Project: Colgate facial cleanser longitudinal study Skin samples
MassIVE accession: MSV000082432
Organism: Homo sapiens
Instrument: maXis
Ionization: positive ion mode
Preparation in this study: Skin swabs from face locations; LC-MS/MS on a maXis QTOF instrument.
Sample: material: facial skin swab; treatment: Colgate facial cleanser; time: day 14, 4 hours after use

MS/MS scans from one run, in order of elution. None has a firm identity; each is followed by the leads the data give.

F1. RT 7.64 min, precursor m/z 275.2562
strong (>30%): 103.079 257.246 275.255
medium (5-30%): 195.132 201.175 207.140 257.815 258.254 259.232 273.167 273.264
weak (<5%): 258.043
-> Best ion formula, uncertain: C16H35O3+. This scan alone may not settle the call.
Peak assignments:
  257.246 C16H33O2+ loss of H2O
  275.255 C16H35O3+ (precursor)

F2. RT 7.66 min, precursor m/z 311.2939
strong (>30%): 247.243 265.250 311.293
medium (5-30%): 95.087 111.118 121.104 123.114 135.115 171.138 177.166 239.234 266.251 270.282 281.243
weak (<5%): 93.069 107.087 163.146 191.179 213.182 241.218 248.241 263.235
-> Likely formula C20H38O2 ([M+H]+, ion C20H39O2+).
Peak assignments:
  93.069 C7H9+
  135.115 C10H15+
  171.138 C10H19O2+
  213.182 C13H25O2+ loss of C7H14
  239.234 C16H31O+ loss of C4H8O
  247.243 C18H31+ loss of C2H8O2
  263.235 C18H31O+ loss of C2H8O
  265.250 C18H33O+ loss of C2H6O
  311.293 C20H39O2+ (precursor)

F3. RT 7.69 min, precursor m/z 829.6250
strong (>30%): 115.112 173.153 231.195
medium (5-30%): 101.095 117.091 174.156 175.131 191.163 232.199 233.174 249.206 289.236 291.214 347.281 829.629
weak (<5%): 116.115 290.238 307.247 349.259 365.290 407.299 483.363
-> Likely formula C43H88O14 ([M+H]+, ion C43H89O14+). Class: Organooxygen compounds. This scan alone may not settle the call.
Chance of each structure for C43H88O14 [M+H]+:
  CCCCOC(C)COC(C)COC(C)COC(C)COC(C)COC(C)COC(C)COC(C)COC(C)COC(C)COC(C)COC(C)COC(C)CO: 15%
  CCCCOCC(C)OCC(C)OCC(C)OCC(C)OCC(C)OCC(C)OCC(C)OCC(C)OCC(C)OCC(C)OCC(C)OCC(C)OCC(C)O (in silico): 6%
  CCCCOCCCOCCCOCCCOCCCOCCCOCCCOCCCOCCCOCCCOCCCOCCCOCCCOCCCO: 4%
  other: 75%
Peak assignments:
  101.095 C6H13O+
  115.112 C7H15O+
  117.091 C6H13O2+
  173.153 C10H21O2+
  175.131 C9H19O3+
  191.163 C10H23O3+
  231.195 C13H27O3+
  233.174 C12H25O4+
  249.206 C13H29O4+
  289.236 C16H33O4+
  291.214 C15H31O5+
  347.281 C19H39O5+
  829.629 C43H89O14+ (precursor)

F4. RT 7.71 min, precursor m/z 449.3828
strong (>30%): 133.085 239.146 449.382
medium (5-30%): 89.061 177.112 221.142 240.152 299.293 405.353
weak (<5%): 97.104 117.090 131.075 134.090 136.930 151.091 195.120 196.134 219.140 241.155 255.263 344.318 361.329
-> Composition C25H53O6+; not identified further. This scan alone may not settle the call.

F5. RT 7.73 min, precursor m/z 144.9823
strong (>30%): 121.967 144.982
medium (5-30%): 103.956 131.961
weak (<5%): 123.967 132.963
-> Best ion formula, uncertain: C5H2N2NaS+. This scan alone may not settle the call. Some main peaks are unassigned, so the spectrum may be mixed.

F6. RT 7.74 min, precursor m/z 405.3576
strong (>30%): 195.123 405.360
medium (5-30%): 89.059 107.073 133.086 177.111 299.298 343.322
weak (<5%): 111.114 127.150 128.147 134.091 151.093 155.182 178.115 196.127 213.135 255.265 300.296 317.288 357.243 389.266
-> Candidate ion formulas, none certain: C23H49O5+ (score 0.49, explains 47%). Small ions: 89.059 C4H9O2+. Often a marker: 89.059 (polyethylene glycol unit); isomers are possible.

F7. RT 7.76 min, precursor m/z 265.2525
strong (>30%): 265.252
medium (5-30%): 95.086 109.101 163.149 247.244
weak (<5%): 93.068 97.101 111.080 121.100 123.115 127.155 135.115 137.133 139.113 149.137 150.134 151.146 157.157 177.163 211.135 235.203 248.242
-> Composition C18H33O+; not identified further.

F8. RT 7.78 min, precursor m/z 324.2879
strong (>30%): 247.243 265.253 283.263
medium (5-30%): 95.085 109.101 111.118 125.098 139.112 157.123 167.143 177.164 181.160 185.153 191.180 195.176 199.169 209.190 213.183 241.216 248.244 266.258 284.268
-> Best ion formula, uncertain: C20H38NO2+.
Peak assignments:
  95.085 C7H11+
  109.101 C8H13+
  139.112 C9H15O+
  157.123 C9H17O2+
  167.143 C11H19O+
  177.164 C13H21+
  185.153 C11H21O2+
  191.180 C14H23+
  199.169 C12H23O2+
  209.190 C14H25O+
  213.183 C13H25O2+
  241.216 C15H29O2+ loss of C5H9N
  247.243 C18H31+ loss of C2H7NO2
  265.253 C18H33O+ loss of C2H5NO
  283.263 C18H35O2+ loss of C2H3N

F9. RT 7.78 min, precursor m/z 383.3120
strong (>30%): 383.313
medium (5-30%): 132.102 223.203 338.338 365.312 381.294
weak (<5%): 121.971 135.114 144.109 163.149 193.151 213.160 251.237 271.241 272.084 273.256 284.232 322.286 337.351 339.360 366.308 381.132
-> Best ion formula, uncertain: C23H43O4+. This scan alone may not settle the call.

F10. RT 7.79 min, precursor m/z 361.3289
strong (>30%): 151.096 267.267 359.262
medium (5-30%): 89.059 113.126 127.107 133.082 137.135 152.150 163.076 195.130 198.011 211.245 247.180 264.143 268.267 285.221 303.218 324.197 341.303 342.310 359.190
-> Best ion formula, uncertain: C21H45O4+. This scan alone may not settle the call.

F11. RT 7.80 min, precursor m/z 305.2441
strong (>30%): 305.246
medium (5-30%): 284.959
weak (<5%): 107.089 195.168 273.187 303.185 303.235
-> Best ion formula, uncertain: C20H33O2+. This scan alone may not settle the call.

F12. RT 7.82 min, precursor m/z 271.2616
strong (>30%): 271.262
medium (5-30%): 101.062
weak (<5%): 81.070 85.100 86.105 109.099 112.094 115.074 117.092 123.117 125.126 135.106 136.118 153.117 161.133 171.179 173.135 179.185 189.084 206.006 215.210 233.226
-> Best ion formula, uncertain: C17H35O2+.

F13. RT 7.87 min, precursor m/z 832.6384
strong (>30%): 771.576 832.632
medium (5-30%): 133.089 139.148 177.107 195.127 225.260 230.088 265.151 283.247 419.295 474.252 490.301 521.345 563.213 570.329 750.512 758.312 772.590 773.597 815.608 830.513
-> Best ion formula, uncertain: C42H90NO14+. This scan alone may not settle the call.

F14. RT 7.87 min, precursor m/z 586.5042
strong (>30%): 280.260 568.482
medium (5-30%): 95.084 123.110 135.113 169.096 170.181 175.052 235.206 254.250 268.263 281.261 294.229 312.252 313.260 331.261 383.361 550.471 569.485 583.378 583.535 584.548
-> Best ion formula, uncertain: C34H68NO6+. Some main peaks are unassigned, so the spectrum may be mixed.

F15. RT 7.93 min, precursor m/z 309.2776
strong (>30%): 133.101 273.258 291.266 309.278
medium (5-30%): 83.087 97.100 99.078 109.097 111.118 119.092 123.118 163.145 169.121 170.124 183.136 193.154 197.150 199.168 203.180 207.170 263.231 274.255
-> Composition C20H37O2+; not identified further.

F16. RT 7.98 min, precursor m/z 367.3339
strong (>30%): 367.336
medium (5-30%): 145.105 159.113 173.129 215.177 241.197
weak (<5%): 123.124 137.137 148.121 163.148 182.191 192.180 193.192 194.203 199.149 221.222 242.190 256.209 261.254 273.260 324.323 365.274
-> Composition C27H43+; not identified further. This scan alone may not settle the call.

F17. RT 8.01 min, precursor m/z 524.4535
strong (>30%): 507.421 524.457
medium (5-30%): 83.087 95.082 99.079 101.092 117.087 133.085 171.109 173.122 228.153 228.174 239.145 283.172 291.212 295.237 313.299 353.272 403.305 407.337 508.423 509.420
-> Small ions: 83.087 C6H11+.

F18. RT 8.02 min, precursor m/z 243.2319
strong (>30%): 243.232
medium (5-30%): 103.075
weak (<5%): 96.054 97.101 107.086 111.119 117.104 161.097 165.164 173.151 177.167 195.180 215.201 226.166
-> Likely formula C15H30O2 ([M+H]+, ion C15H31O2+). Class: Fatty Acyls.
Chance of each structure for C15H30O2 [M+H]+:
  Methyl tetradecanoate, CCCCCCCCCCCCCC(=O)OC: 32%
  Ethyl tridecanoate, CCCCCCCCCCCCC(=O)OCC: 8%
  Tridecyl acetate, CCCCCCCCCCCCCOC(C)=O: 4%
  other: 56%
Peak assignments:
  97.101 C7H13+
  103.075 C5H11O2+
  107.086 C8H11+
  165.164 C12H21+ loss of C3H10O2
  215.201 C13H27O2+ loss of C2H4
  243.232 C15H31O2+ (precursor)

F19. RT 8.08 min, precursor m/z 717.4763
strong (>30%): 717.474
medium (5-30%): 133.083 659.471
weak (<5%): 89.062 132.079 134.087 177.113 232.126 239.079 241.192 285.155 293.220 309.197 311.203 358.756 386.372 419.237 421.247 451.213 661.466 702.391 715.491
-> Best ion formula, uncertain: C36H70NaO12+. The call may need more than this one scan.

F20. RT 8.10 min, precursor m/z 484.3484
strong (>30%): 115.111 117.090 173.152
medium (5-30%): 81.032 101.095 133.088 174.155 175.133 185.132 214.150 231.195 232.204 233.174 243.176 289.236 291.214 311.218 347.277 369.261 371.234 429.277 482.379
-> Likely formula C23H46O9 ([M+NH4]+, ion C23H50NO9+). This scan alone may not settle the call.
Peak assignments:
  81.032 C5H5O+
  101.095 C6H13O+
  115.111 C7H15O+
  117.090 C6H13O2+
  173.152 C10H21O2+
  175.133 C9H19O3+
  185.132 C14H17+
  231.195 C13H27O3+
  232.204 C16H26N+
  233.174 C12H25O4+
  289.236 C16H33O4+
  291.214 C15H31O5+
  347.277 C19H39O5+
  369.261 C21H37O5+

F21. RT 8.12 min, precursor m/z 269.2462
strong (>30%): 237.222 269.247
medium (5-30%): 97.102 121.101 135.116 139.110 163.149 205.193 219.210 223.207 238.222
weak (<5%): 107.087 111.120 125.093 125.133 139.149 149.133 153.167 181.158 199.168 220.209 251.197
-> A weak lead: FA 16:1 methyl ester, C17H32O2, [M+H]+.
Peak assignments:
  97.102 C7H13+
  121.101 C9H13+
  125.133 C9H17+
  135.116 C10H15+
  181.158 C12H21O+ loss of C5H12O
  199.168 C12H23O2+ loss of C5H10
  205.193 C15H25+ loss of C2H8O2
  219.210 C16H27+ loss of CH6O2
  237.222 C16H29O+ loss of CH4O
  269.247 C17H33O2+ (precursor)

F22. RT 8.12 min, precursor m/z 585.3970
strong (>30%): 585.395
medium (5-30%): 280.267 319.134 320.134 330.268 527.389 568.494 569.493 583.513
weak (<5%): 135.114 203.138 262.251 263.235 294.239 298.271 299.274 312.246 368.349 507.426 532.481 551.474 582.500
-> Composition C30H58NaO9+; not identified further. This scan alone may not settle the call.
